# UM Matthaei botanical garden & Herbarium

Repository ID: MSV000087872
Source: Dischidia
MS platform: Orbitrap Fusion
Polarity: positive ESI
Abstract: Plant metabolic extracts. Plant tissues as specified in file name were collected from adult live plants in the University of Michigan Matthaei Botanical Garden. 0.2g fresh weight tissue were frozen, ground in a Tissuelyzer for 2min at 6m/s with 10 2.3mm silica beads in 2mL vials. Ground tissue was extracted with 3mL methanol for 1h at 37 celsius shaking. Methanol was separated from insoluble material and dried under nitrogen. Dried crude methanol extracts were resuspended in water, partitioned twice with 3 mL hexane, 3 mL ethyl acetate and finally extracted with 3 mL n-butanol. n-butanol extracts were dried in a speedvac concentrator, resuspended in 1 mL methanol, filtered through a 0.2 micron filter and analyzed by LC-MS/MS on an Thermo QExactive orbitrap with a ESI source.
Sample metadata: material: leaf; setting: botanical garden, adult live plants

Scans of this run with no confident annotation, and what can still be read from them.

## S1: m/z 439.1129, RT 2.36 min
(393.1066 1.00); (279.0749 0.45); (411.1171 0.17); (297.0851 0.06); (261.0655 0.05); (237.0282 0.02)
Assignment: Reads as metal adduct ion.

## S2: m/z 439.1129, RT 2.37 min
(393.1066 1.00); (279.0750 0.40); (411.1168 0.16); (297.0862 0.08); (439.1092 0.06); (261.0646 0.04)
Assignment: Reads as metal adduct ion.

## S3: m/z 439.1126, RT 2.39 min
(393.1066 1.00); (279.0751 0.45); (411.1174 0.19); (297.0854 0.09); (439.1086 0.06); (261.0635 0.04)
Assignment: Reads as metal adduct ion.

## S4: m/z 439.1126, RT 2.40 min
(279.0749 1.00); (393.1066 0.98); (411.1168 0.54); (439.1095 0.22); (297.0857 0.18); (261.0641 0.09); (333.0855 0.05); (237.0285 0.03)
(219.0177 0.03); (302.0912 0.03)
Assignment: Reads as metal adduct ion.

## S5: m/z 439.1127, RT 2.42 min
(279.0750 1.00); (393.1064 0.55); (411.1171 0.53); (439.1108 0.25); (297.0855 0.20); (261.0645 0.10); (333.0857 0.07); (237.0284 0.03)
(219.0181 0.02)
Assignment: Reads as metal adduct ion.

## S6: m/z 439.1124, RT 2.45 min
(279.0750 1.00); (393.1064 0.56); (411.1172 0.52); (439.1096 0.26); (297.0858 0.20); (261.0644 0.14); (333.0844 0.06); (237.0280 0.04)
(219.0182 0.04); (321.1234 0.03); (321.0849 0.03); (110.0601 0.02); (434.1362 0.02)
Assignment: Reads as metal adduct ion.

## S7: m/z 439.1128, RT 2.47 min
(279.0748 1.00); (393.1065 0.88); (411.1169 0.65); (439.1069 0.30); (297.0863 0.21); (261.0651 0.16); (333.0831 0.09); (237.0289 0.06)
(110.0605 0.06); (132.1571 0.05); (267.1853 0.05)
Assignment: Reads as metal adduct ion.

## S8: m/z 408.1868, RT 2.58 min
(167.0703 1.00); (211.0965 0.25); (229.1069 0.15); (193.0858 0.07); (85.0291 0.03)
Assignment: [M+NH4]+ of C17H26O10; a weak lead is COc1cc(CC(O)CO)cc(OC)c1OC1OC(CO)C(O)C(O)C1O or something close to it.
Peak assignments: m/z 229.1069 C11H17O5+; m/z 211.0965 C11H15O4+; m/z 193.0858 C11H13O3+; m/z 167.0703 C9H11O3+
Ranked candidates for C17H26O10 [M+NH4]+: COc1cc(CC(O)CO)cc(OC)c1OC1OC(CO)C(O)C(O)C1O: 33%; Todatriol glucoside, COc1cc(CC(O)COC2OC(CO)C(O)C(O)C2O)cc(O)c1OC: 10%; COc1cc(CC(O)COC2OC(CO)C(O)C(O)C2O)cc(OC)c1O: 6%; something else: 51%

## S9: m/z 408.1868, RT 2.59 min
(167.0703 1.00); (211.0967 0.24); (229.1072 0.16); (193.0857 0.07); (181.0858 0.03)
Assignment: [M+NH4]+ of C17H26O10; a weak lead is COc1cc(CC(O)CO)cc(OC)c1OC1OC(CO)C(O)C(O)C1O or something close to it.
Peak assignments: m/z 229.1072 C11H17O5+; m/z 211.0967 C11H15O4+; m/z 193.0857 C11H13O3+; m/z 167.0703 C9H11O3+
Ranked candidates for C17H26O10 [M+NH4]+: COc1cc(CC(O)CO)cc(OC)c1OC1OC(CO)C(O)C(O)C1O: 33%; Todatriol glucoside, COc1cc(CC(O)COC2OC(CO)C(O)C(O)C2O)cc(O)c1OC: 10%; COc1cc(CC(O)COC2OC(CO)C(O)C(O)C2O)cc(OC)c1O: 6%; something else: 51%

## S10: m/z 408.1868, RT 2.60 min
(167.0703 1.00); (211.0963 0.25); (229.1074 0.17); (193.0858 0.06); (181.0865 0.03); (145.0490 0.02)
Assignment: [M+NH4]+ of C17H26O10; a weak lead is COc1cc(CC(O)CO)cc(OC)c1OC1OC(CO)C(O)C(O)C1O or something close to it.
Peak assignments: m/z 229.1074 C11H17O5+; m/z 211.0963 C11H15O4+; m/z 193.0858 C11H13O3+; m/z 167.0703 C9H11O3+
Ranked candidates for C17H26O10 [M+NH4]+: COc1cc(CC(O)CO)cc(OC)c1OC1OC(CO)C(O)C(O)C1O: 32%; Todatriol glucoside, COc1cc(CC(O)COC2OC(CO)C(O)C(O)C2O)cc(O)c1OC: 10%; COc1cc(CC(O)COC2OC(CO)C(O)C(O)C2O)cc(OC)c1O: 6%; something else: 52%

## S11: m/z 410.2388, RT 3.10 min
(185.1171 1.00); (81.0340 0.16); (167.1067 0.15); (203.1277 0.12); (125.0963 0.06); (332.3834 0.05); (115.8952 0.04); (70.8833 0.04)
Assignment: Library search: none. Candidate ion formulas, none certain: C18H36NO9+ (79% of fragment height). Top candidate: [M+NH4]+ of C18H32O9. Under C18H36NO9+: fragment formulas: 203.1277 C10H19O4+, 185.1171 C10H17O3+, 167.1067 C10H15O2+, 125.0963 C8H13O+, 81.0340 C5H5O+.

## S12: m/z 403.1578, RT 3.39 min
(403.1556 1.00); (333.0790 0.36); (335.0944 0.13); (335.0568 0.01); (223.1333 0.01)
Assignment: [M+Na]+ of C16H28O10; a weak lead is C=CC(C)(C)OC1OC(COC2OCC(O)(CO)C2O)C(O)C(O)C1O or something close to it.
Peak assignments: m/z 403.1556 precursor; m/z 335.0944 C11H20NaO10+; m/z 333.0790 C11H18NaO10+
Ranked candidates for C16H28O10 [M+Na]+: C=CC(C)(C)OC1OC(COC2OCC(O)(CO)C2O)C(O)C(O)C1O: 13%; Prenyl apiosyl-(1->6)-glucoside, CC(C)=CCOC1OC(COC2OCC(O)(CO)C2O)C(O)C(O)C1O: 7%; Pentose-Hexose + C5H9, CC(C)=CCOC1OC(COC2OCC(O)C(O)C2O)C(O)C(O)C1O: 5%; something else: 75%

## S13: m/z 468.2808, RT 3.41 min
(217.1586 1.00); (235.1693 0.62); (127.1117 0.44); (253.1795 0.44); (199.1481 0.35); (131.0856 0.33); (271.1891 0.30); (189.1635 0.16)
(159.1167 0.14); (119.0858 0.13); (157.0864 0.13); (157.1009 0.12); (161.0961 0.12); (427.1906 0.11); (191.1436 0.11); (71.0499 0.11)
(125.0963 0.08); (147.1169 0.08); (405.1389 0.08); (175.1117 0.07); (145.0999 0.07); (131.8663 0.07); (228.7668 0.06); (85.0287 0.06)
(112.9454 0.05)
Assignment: Likely Atractyloside B, CC(C)(OC1OC(CO)C(O)C(O)C1O)C1CCC(O)(CO)C2CC(O)C(C)(O)C2C1 or a close isomer (C21H38O10, [M+NH4]+).
Peak assignments: m/z 253.1795 C15H25O3+; m/z 235.1693 C15H23O2+; m/z 217.1586 C15H21O+; m/z 199.1481 C15H19+; m/z 191.1436 C13H19O+; m/z 189.1635 C14H21+; m/z 175.1117 C12H15O+; m/z 161.0961 C11H13O+; m/z 159.1167 C12H15+; m/z 157.1009 C12H13+; m/z 157.0864 C8H13O3+; m/z 147.1169 C11H15+; m/z 131.0856 C10H11+; m/z 127.1117 C8H15O+; m/z 125.0963 C8H13O+; m/z 119.0858 C9H11+; m/z 85.0287 C4H5O2+; m/z 71.0499 C4H7O+
Ranked candidates for C21H38O10 [M+NH4]+: Atractyloside B, CC(C)(OC1OC(CO)C(O)C(O)C1O)C1CCC(O)(CO)C2CC(O)C(C)(O)C2C1: 16%; something else: 84%

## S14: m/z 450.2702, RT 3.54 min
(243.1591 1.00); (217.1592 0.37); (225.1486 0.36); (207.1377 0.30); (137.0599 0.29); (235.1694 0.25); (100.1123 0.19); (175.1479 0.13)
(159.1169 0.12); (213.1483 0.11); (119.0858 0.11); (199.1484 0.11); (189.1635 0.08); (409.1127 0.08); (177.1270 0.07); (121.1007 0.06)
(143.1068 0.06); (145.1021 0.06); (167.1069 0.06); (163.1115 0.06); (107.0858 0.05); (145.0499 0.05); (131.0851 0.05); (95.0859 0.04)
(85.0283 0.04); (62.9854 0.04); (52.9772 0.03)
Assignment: Tentative composition C21H40NO9+.
Peak assignments: m/z 243.1591 C13H23O4+; m/z 235.1694 C15H23O2+; m/z 225.1486 C13H21O3+; m/z 217.1592 C15H21O+; m/z 213.1483 C12H21O3+; m/z 207.1377 C13H19O2+; m/z 199.1484 C15H19+; m/z 189.1635 C14H21+; m/z 177.1270 C12H17O+; m/z 175.1479 C13H19+; m/z 167.1069 C10H15O2+; m/z 163.1115 C11H15O+; m/z 159.1169 C12H15+; m/z 145.1021 C11H13+; m/z 145.0499 C6H9O4+; m/z 143.1068 C8H15O2+; m/z 137.0599 C8H9O2+; m/z 131.0851 C10H11+; m/z 121.1007 C9H13+; m/z 119.0858 C9H11+; m/z 107.0858 C8H11+; m/z 95.0859 C7H11+
Ranked candidates for C21H36O9 [M+NH4]+: CC(C)(O)C1CC2C(C)(CCC(O)C2(C)OC2OC(CO)C(O)C(O)C2O)CC1=O: 14%; C=C1CCC(O)C2(CO)CCC(C(C)(C)O)C(OC3OC(CO)C(O)C(O)C3O)C12: 3%; CC(CO)C1C2COC1C(O)C1(C)C(COC3OC(CO)C(O)C(O)C3O)CCC21: 3%; something else: 80%

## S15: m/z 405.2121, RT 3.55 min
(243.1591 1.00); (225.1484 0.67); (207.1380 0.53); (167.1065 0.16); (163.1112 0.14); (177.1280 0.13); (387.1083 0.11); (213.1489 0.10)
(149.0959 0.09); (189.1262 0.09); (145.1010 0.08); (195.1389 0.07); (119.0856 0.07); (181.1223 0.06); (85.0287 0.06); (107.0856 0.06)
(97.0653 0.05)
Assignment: Ion C19H33O9+, likely [M+H]+ of C19H32O9; structure open.
Peak assignments: m/z 243.1591 C13H23O4+; m/z 225.1484 C13H21O3+; m/z 213.1489 C12H21O3+; m/z 207.1380 C13H19O2+; m/z 195.1389 C12H19O2+; m/z 181.1223 C11H17O2+; m/z 177.1280 C12H17O+; m/z 167.1065 C10H15O2+; m/z 163.1112 C11H15O+; m/z 149.0959 C10H13O+; m/z 145.1010 C11H13+; m/z 119.0856 C9H11+; m/z 107.0856 C8H11+; m/z 97.0653 C6H9O+; m/z 85.0287 C4H5O2+

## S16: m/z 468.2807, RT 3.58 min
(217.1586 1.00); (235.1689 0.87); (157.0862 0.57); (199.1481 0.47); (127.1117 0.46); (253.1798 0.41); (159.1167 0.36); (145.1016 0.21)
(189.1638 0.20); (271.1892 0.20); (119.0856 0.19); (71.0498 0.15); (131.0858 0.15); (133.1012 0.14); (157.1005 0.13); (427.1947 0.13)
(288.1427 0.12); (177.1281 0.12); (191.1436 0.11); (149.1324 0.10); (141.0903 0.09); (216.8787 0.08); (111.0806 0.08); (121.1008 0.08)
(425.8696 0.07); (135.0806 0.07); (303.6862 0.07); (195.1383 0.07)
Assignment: Likely Atractyloside B, CC(C)(OC1OC(CO)C(O)C(O)C1O)C1CCC(O)(CO)C2CC(O)C(C)(O)C2C1 or a close isomer (C21H38O10, [M+NH4]+). Class: Prenol lipids.
Peak assignments: m/z 253.1798 C15H25O3+; m/z 235.1689 C15H23O2+; m/z 217.1586 C15H21O+; m/z 199.1481 C15H19+; m/z 195.1383 C12H19O2+; m/z 191.1436 C13H19O+; m/z 189.1638 C14H21+; m/z 177.1281 C12H17O+; m/z 159.1167 C12H15+; m/z 157.1005 C12H13+; m/z 157.0862 C8H13O3+; m/z 149.1324 C11H17+; m/z 145.1016 C11H13+; m/z 141.0903 C8H13O2+; m/z 135.0806 C9H11O+; m/z 133.1012 C10H13+; m/z 131.0858 C10H11+; m/z 127.1117 C8H15O+; m/z 121.1008 C9H13+; m/z 119.0856 C9H11+; m/z 111.0806 C7H11O+; m/z 71.0498 C4H7O+
Ranked candidates for C21H38O10 [M+NH4]+: Atractyloside B, CC(C)(OC1OC(CO)C(O)C(O)C1O)C1CCC(O)(CO)C2CC(O)C(C)(O)C2C1: 16%; something else: 84%
